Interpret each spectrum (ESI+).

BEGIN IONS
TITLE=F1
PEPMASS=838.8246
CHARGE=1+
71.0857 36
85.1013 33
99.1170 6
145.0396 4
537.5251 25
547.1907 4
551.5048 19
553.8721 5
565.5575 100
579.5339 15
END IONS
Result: Peaks explained: 565.5575 C37H73O3+, 537.5251 C35H69O3+, 99.1170 C7H15+, 85.1013 C6H13+, 71.0857 C5H11+. Best ion formula, uncertain: C53H108NO5+.

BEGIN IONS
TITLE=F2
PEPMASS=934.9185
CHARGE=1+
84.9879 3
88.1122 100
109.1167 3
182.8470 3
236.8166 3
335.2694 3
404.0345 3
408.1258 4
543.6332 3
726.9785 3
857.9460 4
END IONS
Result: Best ion formula, uncertain: C60H120NO5+.

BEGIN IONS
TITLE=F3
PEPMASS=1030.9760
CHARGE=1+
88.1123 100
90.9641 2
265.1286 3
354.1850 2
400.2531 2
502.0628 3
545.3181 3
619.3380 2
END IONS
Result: Best ion formula, uncertain: C66H128NO6+.

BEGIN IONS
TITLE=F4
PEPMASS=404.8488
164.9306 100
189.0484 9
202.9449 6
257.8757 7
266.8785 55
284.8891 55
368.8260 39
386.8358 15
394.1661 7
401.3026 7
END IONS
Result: Likely inorganic or metal-containing ion.

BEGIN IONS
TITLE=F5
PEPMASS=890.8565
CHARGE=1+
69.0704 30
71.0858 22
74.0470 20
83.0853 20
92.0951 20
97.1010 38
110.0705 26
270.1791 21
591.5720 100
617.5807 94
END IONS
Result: Best ion formula, uncertain: C57H112NO5+. Another ion of the same compound would help confirm this.

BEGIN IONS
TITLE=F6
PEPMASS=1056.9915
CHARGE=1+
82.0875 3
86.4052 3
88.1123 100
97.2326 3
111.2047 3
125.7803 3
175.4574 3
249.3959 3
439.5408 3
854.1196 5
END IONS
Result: Best ion formula, uncertain: C68H130NO6+.

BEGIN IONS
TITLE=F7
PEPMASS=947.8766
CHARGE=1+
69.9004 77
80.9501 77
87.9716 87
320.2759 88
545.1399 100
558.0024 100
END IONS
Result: Composition C59H115N2O6+; not identified further. Another ion of the same compound would help confirm this. Much of the strong signal is not assigned to this ion.

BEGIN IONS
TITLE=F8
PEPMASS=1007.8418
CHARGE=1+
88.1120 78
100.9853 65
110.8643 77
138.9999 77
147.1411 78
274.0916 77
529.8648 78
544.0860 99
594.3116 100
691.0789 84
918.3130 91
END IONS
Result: Composition C63H116KO6+; not identified further. Another ion of the same compound would help confirm this. Much of the strong signal is not assigned to this ion.

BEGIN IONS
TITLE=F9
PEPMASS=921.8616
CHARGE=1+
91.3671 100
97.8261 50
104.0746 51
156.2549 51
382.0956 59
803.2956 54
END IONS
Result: Composition C57H113N2O6+; not identified further. Another ion of the same compound would help confirm this. Much of the strong signal is not assigned to this ion.

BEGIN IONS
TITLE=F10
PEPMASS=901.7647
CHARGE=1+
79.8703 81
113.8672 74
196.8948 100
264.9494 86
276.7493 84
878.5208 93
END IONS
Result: Composition C55H106KO6+; not identified further. Another ion of the same compound would help confirm this. Much of the strong signal is not assigned to this ion.

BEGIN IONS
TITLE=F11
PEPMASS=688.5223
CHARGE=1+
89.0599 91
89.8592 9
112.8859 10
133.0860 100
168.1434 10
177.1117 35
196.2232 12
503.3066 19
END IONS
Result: Main product ions: 133.0860 C6H13O3+, 89.0599 C4H9O2+. C34H74NO12+; most likely C34H70O12 as [M+NH4]+. No structure assigned. Class: Organooxygen compounds.
Chance of each structure for C34H70O12 [M+NH4]+: CCCCCCCCCCCCOCCOCCOCCOCCOCCOCCOCCOCCOCCOCCOCCO: 0.36; CCCCCCCCCCC(C)OCCOCCOCCOCCOCCOCCOCCOCCOCCOCCOCCO (in silico): 0.04; none of these: 0.60

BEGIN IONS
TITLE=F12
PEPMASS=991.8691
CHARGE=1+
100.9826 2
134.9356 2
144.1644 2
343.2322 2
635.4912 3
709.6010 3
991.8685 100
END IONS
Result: Composition C63H116NaO6+; not identified further. Another ion of the same compound would help confirm this.

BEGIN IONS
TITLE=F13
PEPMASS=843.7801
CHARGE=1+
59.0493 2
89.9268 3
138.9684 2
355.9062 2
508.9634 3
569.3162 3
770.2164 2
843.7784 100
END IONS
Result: Best ion formula, uncertain: C53H104NaO5+. Another ion of the same compound would help confirm this.

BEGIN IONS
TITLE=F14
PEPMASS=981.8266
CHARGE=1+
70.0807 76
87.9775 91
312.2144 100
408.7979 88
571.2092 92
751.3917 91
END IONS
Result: Composition C61H114KO6+; not identified further. Another ion of the same compound would help confirm this. Much of the strong signal is not assigned to this ion.

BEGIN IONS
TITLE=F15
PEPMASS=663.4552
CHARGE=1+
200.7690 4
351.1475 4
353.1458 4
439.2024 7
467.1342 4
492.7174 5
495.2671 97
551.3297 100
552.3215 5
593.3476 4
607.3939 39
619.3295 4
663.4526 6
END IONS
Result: Mass differences fit C4H8 to 607.3939. [M+H]+ of C42H63O4P, probably Tris(2,4-di-tert-butylphenyl)phosphate, CC(C)(C)c1ccc(OP(=O)(Oc2ccc(C(C)(C)C)cc2C(C)(C)C)Oc2ccc(C(C)(C)C)cc2C(C)(C)C)c(C(C)(C)C)c1. Class: Organic phosphoric acids and derivatives.
Chance of each structure for C42H63O4P [M+H]+: Tris(2,4-di-tert-butylphenyl)phosphate, CC(C)(C)c1ccc(OP(=O)(Oc2ccc(C(C)(C)C)cc2C(C)(C)C)Oc2ccc(C(C)(C)C)cc2C(C)(C)C)c(C(C)(C)C)c1: 0.79; tris(3,5-ditert-butylphenyl) phosphate, CC(C)(C)c1cc(OP(=O)(Oc2cc(C(C)(C)C)cc(C(C)(C)C)c2)Oc2cc(C(C)(C)C)cc(C(C)(C)C)c2)cc(C(C)(C)C)c1: 0.04; none of these: 0.17

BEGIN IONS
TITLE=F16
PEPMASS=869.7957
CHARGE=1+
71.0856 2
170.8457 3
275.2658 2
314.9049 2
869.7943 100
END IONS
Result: Composition C55H106NaO5+; not identified further. Another ion of the same compound would help confirm this.

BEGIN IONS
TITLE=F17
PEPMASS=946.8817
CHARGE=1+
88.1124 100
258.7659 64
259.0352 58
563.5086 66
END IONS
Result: Best ion formula, uncertain: C60H116NO6+.

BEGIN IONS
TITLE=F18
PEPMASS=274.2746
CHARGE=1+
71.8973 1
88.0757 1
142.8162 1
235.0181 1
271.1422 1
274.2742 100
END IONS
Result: Composition C16H36NO2+; not identified further.

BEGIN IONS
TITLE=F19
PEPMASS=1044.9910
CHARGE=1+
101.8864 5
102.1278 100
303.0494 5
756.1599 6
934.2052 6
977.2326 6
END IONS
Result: Best ion formula, uncertain: C67H130NO6+.

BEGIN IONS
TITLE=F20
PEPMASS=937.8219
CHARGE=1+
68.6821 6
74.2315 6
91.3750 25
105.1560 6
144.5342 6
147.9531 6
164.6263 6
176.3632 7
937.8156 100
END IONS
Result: Composition C59H110NaO6+; not identified further. Another ion of the same compound would help confirm this.

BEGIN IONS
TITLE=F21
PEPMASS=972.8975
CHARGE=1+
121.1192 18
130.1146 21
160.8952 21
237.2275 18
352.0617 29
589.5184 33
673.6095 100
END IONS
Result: Best ion formula, uncertain: C62H118NO6+.

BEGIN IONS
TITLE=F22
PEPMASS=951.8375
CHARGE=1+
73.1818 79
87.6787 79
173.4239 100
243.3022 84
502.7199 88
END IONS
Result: Best ion formula, uncertain: C60H112NaO6+. Another ion of the same compound would help confirm this.

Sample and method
Sample origin: Homo sapiens
Acquired on: Thermo Q Exactive Orbitrap
Strain: 22Rv1
Material: prostate cancer cells
Genotype: THEM6 knockout 1 (CRISPR)
Extract: butanol-methanol 1:1
Sample: condition: 22rv1_T6_KO1; chromatography: Reversed phase; Acquity CSH C18 (100 x 2.1mm, 1.7um)
Project: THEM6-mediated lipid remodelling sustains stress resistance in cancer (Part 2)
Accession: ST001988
